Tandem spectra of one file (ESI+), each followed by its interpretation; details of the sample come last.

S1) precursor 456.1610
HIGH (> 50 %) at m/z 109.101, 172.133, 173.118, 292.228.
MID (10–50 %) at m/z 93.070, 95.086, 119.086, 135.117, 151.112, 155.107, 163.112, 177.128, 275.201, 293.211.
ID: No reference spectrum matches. Formula: undetermined. Fragments with one fitting formula: 173.118 C9H17O3+, 172.133 C9H18NO2+, 163.112 C11H15O+, 155.107 C9H15O2+, 151.112 C10H15O+, 135.117 C10H15+, 119.086 C9H11+, 109.101 C8H13+, 95.086 C7H11+, 93.070 C7H9+. RT = 569 s

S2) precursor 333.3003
HIGH (> 50 %) at m/z 85.101 [C6H13+], 89.060.
MID (10–50 %) at m/z 91.054 [C7H7+], 92.057, 117.091 [C6H13O2+], 133.086, 151.097 [C6H15O4+ loss of C13H26], 241.272, 249.185.
LOW (≤ 10 %) at m/z 81.070 [C6H9+], 95.085 [C7H11+], 107.070 [C4H11O3+], 119.085 [C9H11+], 240.269.
ID: Tentatively 2-[2-(2-tridecoxyethoxy)ethoxy]ethanol, CCCCCCCCCCCCCOCCOCCOCCO or a related isomer (C19H40O4, [M+H]+). Class: Organooxygen compounds. RT = 687 s.
Ranked candidates for C19H40O4 [M+H]+: 2-[2-(2-tridecoxyethoxy)ethoxy]ethanol, CCCCCCCCCCCCCOCCOCCOCCO 0.39; none of these 0.61

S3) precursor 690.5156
HIGH (> 50 %) at m/z 89.060, 277.217 [C18H29O2+].
MID (10–50 %) at m/z 87.044 [C4H7O2+], 121.065 [C8H9O+], 131.071 [C6H11O3+], 133.086, 147.080 [C10H11O+], 149.096 [C10H13O+], 161.096 [C11H13O+], 205.123 [C13H17O2+], 225.149 [C13H21O3+], 233.190 [C16H25O+], 293.175 [C17H25O4+], 311.186 [C17H27O5+].
ID: Ion C37H72NO10+, likely [M+NH4]+ of C37H68O10; structure open. RT = 686 s

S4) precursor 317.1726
HIGH (> 50 %) at m/z 317.172 [C17H26NaO4+ (precursor)].
MID (10–50 %) at m/z 261.110 [C13H18NaO4+ loss of C4H8].
LOW (≤ 10 %) at m/z 107.085 [C8H11+], 111.044 [C6H7O2+], 121.101 [C9H13+ loss of C8H13NaO4], 123.117 [C9H15+ loss of C8H11NaO4], 133.101 [C10H13+ loss of C7H13NaO4], 149.060 [C9H9O2+ loss of C8H17NaO2], 149.096 [C10H13O+ loss of C7H13NaO3], 161.097 [C11H13O+ loss of C6H13NaO3], 175.112 [C12H15O+ loss of C5H11NaO3], 253.195, 271.206, 299.201.
ID: Ion C17H26NaO4+, likely [M+Na]+ of C17H26O4; structure open. RT = 619 s

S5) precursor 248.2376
HIGH (> 50 %) at m/z 91.054 [C7H7+ loss of C10H23N], 248.238 [C17H30N+ (precursor)].
MID (10–50 %) at m/z 156.175 [C10H22N+ loss of C7H8].
ID: Tentatively Benzyl-dimethyl-octylammonium, CCCCCCCC[N+](C)(C)Cc1ccccc1 (C17H30N, [M]+). Class: Benzene and substituted derivatives. RT = 537 s.
Ranked candidates for C17H30N [M]+: Benzyl-dimethyl-octylammonium, CCCCCCCC[N+](C)(C)Cc1ccccc1 0.64; none of these 0.36

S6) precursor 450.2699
HIGH (> 50 %) at m/z 125.096 [C8H13O+], 189.112 [C9H17O4+], 227.128 [C12H19O4+], 245.139 [C12H21O5+].
MID (10–50 %) at m/z 97.101 [C7H13+], 107.086 [C8H11+], 171.102 [C9H15O3+], 397.226, 415.234 [C21H35O8+ loss of H2O + NH3].
LOW (≤ 10 %) at m/z 83.086 [C6H11+], 93.070 [C7H9+], 135.081 [C9H11O+], 143.106, 153.091 [C9H13O2+].
ID: Tentative composition C21H40NO9+. RT = 502 s

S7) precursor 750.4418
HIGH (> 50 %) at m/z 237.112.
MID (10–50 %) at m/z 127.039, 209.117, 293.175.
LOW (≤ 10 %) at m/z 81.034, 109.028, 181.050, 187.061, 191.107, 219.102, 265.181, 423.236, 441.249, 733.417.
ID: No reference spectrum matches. Formula: undetermined. Fragments with one fitting formula: 127.039 C6H7O3+, 109.028 C6H5O2+. RT = 679 s

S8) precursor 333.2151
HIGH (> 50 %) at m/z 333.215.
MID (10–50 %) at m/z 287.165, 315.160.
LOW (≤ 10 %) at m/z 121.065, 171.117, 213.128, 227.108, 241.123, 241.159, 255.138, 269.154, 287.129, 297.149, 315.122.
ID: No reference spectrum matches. Formula: undetermined. Fragments with one fitting formula: 121.065 C8H9O+. RT = 421 s

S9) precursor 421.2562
HIGH (> 50 %) at m/z 123.117 [C9H15+], 421.256 [C22H38NaO6+ (precursor)].
MID (10–50 %) at m/z 83.049 [C5H7O+], 126.053, 238.120 [C13H18O4+•], 296.295, 318.277, 363.335.
LOW (≤ 10 %) at m/z 81.070 [C6H9+], 95.086 [C7H11+], 121.101 [C9H13+], 205.086 [C12H13O3+], 220.111, 293.229.
ID: Tentative composition C22H38NaO6+. Another ion of the same compound would help confirm this. RT = 633 s

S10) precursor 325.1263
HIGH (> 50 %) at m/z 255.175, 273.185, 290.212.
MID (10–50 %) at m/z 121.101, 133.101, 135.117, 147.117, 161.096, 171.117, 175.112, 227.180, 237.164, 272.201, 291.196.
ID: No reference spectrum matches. Formula: undetermined. Fragments with one fitting formula: 171.117 C13H15+, 147.117 C11H15+, 135.117 C10H15+, 133.101 C10H13+, 121.101 C9H13+. RT = 443 s

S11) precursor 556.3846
HIGH (> 50 %) at m/z 237.112 [C13H17O4+].
MID (10–50 %) at m/z 181.050 [C9H9O4+], 209.117 [C12H17O3+], 293.175 [C17H25O4+], 411.238 [C22H35O7+ loss of C8H19NO], 521.347 [C30H49O7+ loss of H2O + NH3].
LOW (≤ 10 %) at m/z 83.049 [C5H7O+], 89.060, 101.060 [C5H9O2+], 191.107 [C12H15O2+], 219.102 [C13H15O3+], 233.154 [C15H21O2+], 265.179, 355.178.
ID: Tentative composition C30H54NO8+. RT = 683 s

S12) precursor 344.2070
HIGH (> 50 %) at m/z 113.060 [C6H9O2+].
MID (10–50 %) at m/z 99.044 [C5H7O2+], 173.118 [C9H17O3+ loss of C8H13NO3], 201.112 [C10H17O4+ loss of C7H13NO2].
LOW (≤ 10 %) at m/z 95.086, 99.080, 109.101, 127.075, 172.133, 183.102 [C10H15O3+ loss of C7H15NO3], 241.236, 263.201, 291.196, 309.208.
ID: Tentative composition C17H30NO6+. RT = 595 s

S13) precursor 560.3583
HIGH (> 50 %) at m/z 209.117 [C12H17O3+], 237.112 [C13H17O4+].
MID (10–50 %) at m/z 293.175 [C17H25O4+], 461.254 [C26H37O7+ loss of C6H13N], 517.316 [C30H45O7+ loss of C2H5N].
LOW (≤ 10 %) at m/z 111.044, 121.101, 153.055 [C8H9O3+], 181.050 [C9H9O4+], 191.107 [C12H15O2+], 207.138, 219.102, 233.154, 265.180.
ID: Tentative composition C32H50NO7+. RT = 681 s

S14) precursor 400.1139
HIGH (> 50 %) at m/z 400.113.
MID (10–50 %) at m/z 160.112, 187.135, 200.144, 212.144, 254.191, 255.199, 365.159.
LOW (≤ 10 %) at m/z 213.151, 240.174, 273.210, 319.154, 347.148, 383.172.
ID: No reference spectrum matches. Formula: undetermined. Fragments with one fitting formula: 160.112 C11H14N+. RT = 432 s

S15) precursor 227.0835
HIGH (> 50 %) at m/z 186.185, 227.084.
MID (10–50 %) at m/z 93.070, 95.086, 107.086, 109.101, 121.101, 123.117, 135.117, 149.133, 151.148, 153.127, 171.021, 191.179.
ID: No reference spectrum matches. Formula: undetermined. Neutral losses: C4H8 to 171.021. Fragments with one fitting formula: 135.117 C10H15+, 123.117 C9H15+, 121.101 C9H13+, 109.101 C8H13+, 107.086 C8H11+, 95.086 C7H11+, 93.070 C7H9+. RT = 611 s

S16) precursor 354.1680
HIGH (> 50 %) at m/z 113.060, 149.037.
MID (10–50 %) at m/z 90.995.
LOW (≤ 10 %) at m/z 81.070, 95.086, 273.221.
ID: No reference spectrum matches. Candidate ion formulas, none certain: C14H29NO7P+ (score 0.81, explains 90%). Under C14H29NO7P+: main product ions: 149.037 C5H10O3P+, 113.060 C6H9O2+. RT = 610 s

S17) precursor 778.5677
HIGH (> 50 %) at m/z 87.044 [C4H7O2+], 233.190 [C16H25O+], 277.216 [C18H29O2+].
MID (10–50 %) at m/z 89.060, 109.029 [C6H5O2+], 121.065 [C8H9O+], 131.070 [C6H11O3+], 133.086, 147.080 [C10H11O+], 149.096 [C10H13O+], 165.091 [C10H13O2+], 175.097 [C8H15O4+], 313.200 [C17H29O5+], 399.241 [C24H33NO4+•].
ID: Tentative composition C41H80NO12+. RT = 683 s

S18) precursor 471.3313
HIGH (> 50 %) at m/z 89.060, 121.065 [C8H9O+], 133.086.
MID (10–50 %) at m/z 93.070 [C7H9+], 147.081 [C10H11O+], 165.091 [C10H13O2+], 177.112, 209.117 [C12H17O3+], 233.154 [C15H21O2+], 233.190 [C16H25O+], 277.217 [C18H29O2+ loss of C8H18O5], 359.207 [C18H31O7+ loss of C8H16], 471.331 [C26H47O7+ (precursor)].
LOW (≤ 10 %) at m/z 95.086 [C7H11+].
ID: Likely CC(C)(C)CC(C)(C)c1ccc(OCCOCCOCCOCCOCCOCCO)cc1 (C26H46O7, [M+H]+). RT = 648 s.
Ranked candidates for C26H46O7 [M+H]+: CC(C)(C)CC(C)(C)c1ccc(OCCOCCOCCOCCOCCOCCO)cc1 0.71; none of these 0.29

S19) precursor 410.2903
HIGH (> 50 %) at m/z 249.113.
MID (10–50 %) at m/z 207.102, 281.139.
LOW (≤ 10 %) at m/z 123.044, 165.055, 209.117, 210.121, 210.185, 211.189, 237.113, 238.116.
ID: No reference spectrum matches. Candidate ion formulas, none certain: C23H40NO5+ (score 0.21, explains 55%). RT = 682 s

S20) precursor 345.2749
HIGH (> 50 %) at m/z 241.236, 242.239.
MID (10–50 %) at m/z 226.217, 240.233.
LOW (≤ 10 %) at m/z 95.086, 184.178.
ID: Tentative composition C18H37N2O4+. Another ion of the same compound would help confirm this. RT = 541 s

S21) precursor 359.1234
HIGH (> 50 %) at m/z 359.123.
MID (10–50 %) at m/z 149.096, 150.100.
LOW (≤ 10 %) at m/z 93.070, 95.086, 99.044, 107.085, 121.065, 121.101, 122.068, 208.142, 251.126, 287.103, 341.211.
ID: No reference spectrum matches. Formula: undetermined. Fragments with one fitting formula: 149.096 C10H13O+, 121.101 C9H13+, 121.065 C8H9O+, 107.085 C8H11+, 99.044 C5H7O2+, 95.086 C7H11+, 93.070 C7H9+. RT = 610 s

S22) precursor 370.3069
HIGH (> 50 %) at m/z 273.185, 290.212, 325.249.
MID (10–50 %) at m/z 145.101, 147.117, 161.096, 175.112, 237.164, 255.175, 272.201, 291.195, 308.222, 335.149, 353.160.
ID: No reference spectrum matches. Formula: undetermined. Neutral losses: C2H7N to 325.249. Fragments with one fitting formula: 147.117 C11H15+, 145.101 C11H13+. RT = 446 s

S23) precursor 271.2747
HIGH (> 50 %) at m/z 240.233 [C15H30NO+ loss of CH5N].
MID (10–50 %) at m/z 254.248 [C16H32NO+ loss of NH3], 271.275 [C16H35N2O+ (precursor)].
LOW (≤ 10 %) at m/z 95.086, 109.101, 183.175.
ID: Tentatively N-[3-(methylamino)propyl]dodecanamide, CCCCCCCCCCCC(=O)NCCCNC or a related isomer (C16H34N2O, [M+H]+). RT = 544 s.
Ranked candidates for C16H34N2O [M+H]+: N-[3-(methylamino)propyl]dodecanamide, CCCCCCCCCCCC(=O)NCCCNC 0.67; none of these 0.33

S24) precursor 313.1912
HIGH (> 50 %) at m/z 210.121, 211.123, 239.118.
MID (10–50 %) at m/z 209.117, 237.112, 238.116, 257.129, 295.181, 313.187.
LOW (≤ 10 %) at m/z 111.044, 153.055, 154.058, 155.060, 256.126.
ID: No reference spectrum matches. Formula: undetermined. Neutral losses: H2O to 295.181, C4H8 to 257.129. RT = 593 s

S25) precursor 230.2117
HIGH (> 50 %) at m/z 198.149.
MID (10–50 %) at m/z 81.070 [C6H9+ loss of C7H19NO2], 83.086 [C6H11+ loss of C7H17NO2], 93.070 [C7H9+ loss of C6H19NO2], 95.086 [C7H11+ loss of C6H17NO2], 97.065 [C6H9O+ loss of C7H19NO], 97.101 [C7H13+ loss of C6H15NO2], 107.086 [C8H11+ loss of C5H17NO2], 121.101 [C9H13+ loss of C4H15NO2], 135.117 [C10H15+ loss of C3H13NO2], 152.144 [C10H18N+ loss of C3H10O2], 153.128 [C10H17O+ loss of C3H11NO], 177.164 [C13H21+ loss of 2 H2O + NH3], 195.175 [C13H23O+ loss of H2O + NH3].
ID: The ion is C13H28NO2+. RT = 489 s

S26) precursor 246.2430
HIGH (> 50 %) at m/z 246.243 [C14H32NO2+ (precursor)].
MID (10–50 %) at m/z 97.101 [C7H13+ loss of C7H19NO2], 228.187.
LOW (≤ 10 %) at m/z 81.070 [C6H9+ loss of C8H23NO2], 83.086 [C6H11+ loss of C8H21NO2], 85.101 [C6H13+ loss of C8H19NO2], 88.076, 102.091, 106.086, 111.117 [C8H15+ loss of C6H17NO2], 180.175 [C12H22N+ loss of C2H10O2], 182.182, 226.180, 228.232 [C14H30NO+ loss of H2O].
ID: The ion is C14H32NO2+. Class: Fatty Acyls. This scan alone may not settle the call. RT = 475 s

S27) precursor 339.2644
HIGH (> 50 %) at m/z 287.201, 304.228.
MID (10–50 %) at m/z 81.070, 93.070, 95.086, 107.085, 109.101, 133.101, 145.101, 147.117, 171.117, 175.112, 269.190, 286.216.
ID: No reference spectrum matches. Candidate ion formulas, none certain: C19H35N2O3+ (score 0.51, explains 83%). Top candidate: [M+H]+ of C19H34N2O3. Under C19H35N2O3+: assigned ions: 304.228 C19H30NO2+, 286.216 C19H28NO+, 175.112 C12H15O+, 171.117 C13H15+, 147.117 C11H15+, 145.101 C11H13+, 133.101 C10H13+, 109.101 C8H13+, 107.085 C8H11+, 95.086 C7H11+, 93.070 C7H9+, 81.070 C6H9+. Neutral losses: H2O + NH3 to 304.228. RT = 486 s

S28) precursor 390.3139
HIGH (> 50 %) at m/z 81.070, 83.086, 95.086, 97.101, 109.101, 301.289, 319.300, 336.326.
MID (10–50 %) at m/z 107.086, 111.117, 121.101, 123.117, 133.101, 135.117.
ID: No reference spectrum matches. Formula: undetermined. Fragments with one fitting formula: 135.117 C10H15+, 133.101 C10H13+, 123.117 C9H15+, 121.101 C9H13+, 111.117 C8H15+, 109.101 C8H13+, 107.086 C8H11+, 97.101 C7H13+, 95.086 C7H11+, 83.086 C6H11+, 81.070 C6H9+. RT = 688 s

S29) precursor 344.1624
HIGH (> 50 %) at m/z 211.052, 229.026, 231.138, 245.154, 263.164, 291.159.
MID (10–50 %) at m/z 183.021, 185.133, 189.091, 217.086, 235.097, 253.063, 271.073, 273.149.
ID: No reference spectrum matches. Formula: undetermined. RT = 586 s

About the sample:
Source given for the study: environmental samples
MS platform: Q Exactive
Method: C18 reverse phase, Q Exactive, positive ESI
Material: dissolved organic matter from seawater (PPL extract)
Extract: solid phase extraction (PPL), methanol
Dataset: Lab ETNP 2017 and 2018
Keywords: DOM, marine metabolomes
